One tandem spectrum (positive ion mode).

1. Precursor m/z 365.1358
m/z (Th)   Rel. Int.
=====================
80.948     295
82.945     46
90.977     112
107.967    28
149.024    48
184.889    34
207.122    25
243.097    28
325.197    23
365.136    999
Ion formula probably C20H22NaO5+. Another ion of the same compound would help confirm this. It comes off at 2.9 min.

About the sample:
Acquired on: Q Exactive
Sample metadata: run type: blank; method: C18 UHPLC, Q Exactive, positive mode
Dataset: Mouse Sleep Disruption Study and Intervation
Tags: Sleep Disruption
